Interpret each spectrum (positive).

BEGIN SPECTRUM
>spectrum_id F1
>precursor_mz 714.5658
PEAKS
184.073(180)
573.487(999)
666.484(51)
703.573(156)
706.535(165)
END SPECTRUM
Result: Formula candidates: C44H76NO6+ (score 0.10, explains 55%). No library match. tR 347 s.

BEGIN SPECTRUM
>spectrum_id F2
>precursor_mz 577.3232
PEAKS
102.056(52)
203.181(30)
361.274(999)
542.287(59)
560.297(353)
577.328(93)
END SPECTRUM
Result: Mass differences fit NH3 to 560.297. By mass alone: 102.056 C4H8NO2+. No confident formula. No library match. tR 354 s.

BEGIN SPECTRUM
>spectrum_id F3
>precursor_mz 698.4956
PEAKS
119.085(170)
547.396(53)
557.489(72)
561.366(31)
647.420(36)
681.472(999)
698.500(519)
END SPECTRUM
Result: Best ion formula, uncertain: C42H68NO7+. Estimated probability 0.58. tR 364 s.
Peaks: 119.085 C9H11+; 547.396 C33H55O6+; 681.472 C42H65O7+ (loss of NH3); 698.500 C42H68NO7+ (precursor)
Ranked candidates for C42H64O7 [M+NH4]+: CCCCCCCCCCCCCCCCCC(=O)OCC(O)C1OC(c2ccc(C)c(C)c2)OC2COC(c3ccc(C)c(C)c3)OC21 (0.14); something else (0.86)

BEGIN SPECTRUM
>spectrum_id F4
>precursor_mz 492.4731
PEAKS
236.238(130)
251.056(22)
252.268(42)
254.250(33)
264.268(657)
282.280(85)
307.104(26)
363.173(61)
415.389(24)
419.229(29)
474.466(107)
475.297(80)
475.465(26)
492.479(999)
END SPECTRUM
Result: Tentatively the lipid Cer 32:1;O2 (C32H63NO3, [M+H-H2O]+). Estimated probability 0.58. tR 369 s.
Peaks: 236.238 C16H30N+; 252.268 C17H34N+; 264.268 C18H34N+; 282.280 C18H36NO+; 474.466 C32H60NO+ (loss of H2O); 492.479 C32H62NO2+ (precursor)

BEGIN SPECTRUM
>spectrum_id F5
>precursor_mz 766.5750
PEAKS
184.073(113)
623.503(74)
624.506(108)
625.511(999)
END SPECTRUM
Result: Best ion formula, uncertain: C44H81NO7P+. Likely class: Glycerophospholipids. Estimated probability 0.82. tR 370 s.
Peaks: 184.073 C5H15NO4P+

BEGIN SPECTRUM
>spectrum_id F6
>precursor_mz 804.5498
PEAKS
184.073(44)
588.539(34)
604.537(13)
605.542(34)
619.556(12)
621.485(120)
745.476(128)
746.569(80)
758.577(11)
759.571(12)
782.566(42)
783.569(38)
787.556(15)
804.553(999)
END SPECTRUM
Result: Likely the lipid PC 38:7 (C46H78NO8P, [M+H]+). Estimated probability 0.75. tR 370 s.
Peaks: 184.073 C5H15NO4P+; 745.476 C43H70O8P+ (loss of C3H9N); 804.553 C46H79NO8P+ (precursor)

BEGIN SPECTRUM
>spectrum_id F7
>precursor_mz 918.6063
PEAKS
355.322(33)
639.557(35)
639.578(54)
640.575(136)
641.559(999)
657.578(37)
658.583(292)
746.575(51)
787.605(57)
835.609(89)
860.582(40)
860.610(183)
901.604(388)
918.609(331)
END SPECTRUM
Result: Best ion formula, uncertain: C48H89NO13P+. Estimated probability 0.76. tR 376 s.
Peaks: 640.575 C39H79NO3P+; 746.575 C41H80NO10+; 901.604 C48H88NO12P+•; 918.609 C48H89NO13P+ (precursor)

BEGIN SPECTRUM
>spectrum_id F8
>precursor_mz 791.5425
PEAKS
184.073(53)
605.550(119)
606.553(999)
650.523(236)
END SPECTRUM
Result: Best ion formula, uncertain: C45H77NO8P+. What was isolated is the M+1 isotope of that ion. tR 380 s.

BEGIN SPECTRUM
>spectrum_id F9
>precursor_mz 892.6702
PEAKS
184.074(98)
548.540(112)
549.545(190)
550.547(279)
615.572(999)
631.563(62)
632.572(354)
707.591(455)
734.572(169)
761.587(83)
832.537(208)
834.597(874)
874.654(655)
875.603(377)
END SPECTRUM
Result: Best ion formula, uncertain: C48H94NO13+. tR 389 s.

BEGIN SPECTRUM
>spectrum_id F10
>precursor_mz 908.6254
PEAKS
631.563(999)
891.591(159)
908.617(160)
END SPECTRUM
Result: C47H91NO13P+; most likely C47H87O13P as [M+NH4]+. No structure assigned. Likely class: Glycerophospholipids. Estimated probability 0.72. tR 391 s.
Peaks: 631.563 C41H75O4+; 891.591 C47H88O13P+ (loss of NH3); 908.617 C47H91NO13P+ (precursor)

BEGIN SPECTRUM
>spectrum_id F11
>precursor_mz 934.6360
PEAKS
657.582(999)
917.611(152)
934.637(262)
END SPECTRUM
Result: Tentatively the lipid PI 40:3 (C49H89O13P, [M+NH4]+). Estimated probability 0.68. tR 404 s.
Peaks: 657.582 C43H77O4+; 917.611 C49H90O13P+ (loss of NH3); 934.637 C49H93NO13P+ (precursor)

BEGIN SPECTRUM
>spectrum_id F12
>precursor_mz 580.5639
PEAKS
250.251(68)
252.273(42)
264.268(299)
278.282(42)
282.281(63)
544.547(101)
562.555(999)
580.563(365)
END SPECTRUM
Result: Tentatively the lipid Cer 37:1;O2 (C37H73NO3, [M+H]+). Estimated probability 0.70. tR 461 s.
Peaks: 250.251 C17H32N+; 264.268 C18H34N+; 278.282 C19H36N+; 282.281 C18H36NO+; 544.547 C37H70NO+ (loss of 2 H2O); 562.555 C37H72NO2+ (loss of H2O); 580.563 C37H74NO3+ (precursor)

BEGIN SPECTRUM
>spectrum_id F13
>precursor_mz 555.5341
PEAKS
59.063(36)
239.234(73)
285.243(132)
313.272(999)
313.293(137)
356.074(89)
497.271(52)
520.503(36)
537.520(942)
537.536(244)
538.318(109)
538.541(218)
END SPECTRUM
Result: Best ion formula, uncertain: C35H71O4+. Another ion of the same compound would help confirm this. tR 500 s.

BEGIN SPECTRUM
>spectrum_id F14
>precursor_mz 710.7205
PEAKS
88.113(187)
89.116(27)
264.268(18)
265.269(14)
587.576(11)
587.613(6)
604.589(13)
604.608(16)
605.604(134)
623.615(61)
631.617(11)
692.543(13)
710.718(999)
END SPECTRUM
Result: By mass alone: 88.113 C5H14N+. Formula candidates: C49H92NO+ (score 0.30, explains 42%). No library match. tR 506 s.

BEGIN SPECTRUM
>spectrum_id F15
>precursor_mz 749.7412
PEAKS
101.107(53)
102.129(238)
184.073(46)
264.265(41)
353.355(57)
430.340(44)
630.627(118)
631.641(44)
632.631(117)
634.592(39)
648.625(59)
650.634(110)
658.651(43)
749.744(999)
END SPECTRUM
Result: By mass alone: 102.129 C6H16N+, 101.107 C5H13N2+. No confident formula. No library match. tR 508 s.

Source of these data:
Source: Homo sapiens
Study design: Glioblastoma stem-like cells (GSC 8-11) were transduced with lentiviral shRNA against ACADM (two hairpins) or a scrambled control to see how lipid levels change when ACADM is knocked down. Each sample was split into four replicates for lipidomics.
Genotype: ACADM knockdown (shACADM4)
Material: cultured cells
Strain: GSC 8-11
Title: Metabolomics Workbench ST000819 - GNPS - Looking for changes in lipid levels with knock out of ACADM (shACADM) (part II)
Tags: Metabolomics Workbench, ST000819, MS analysis
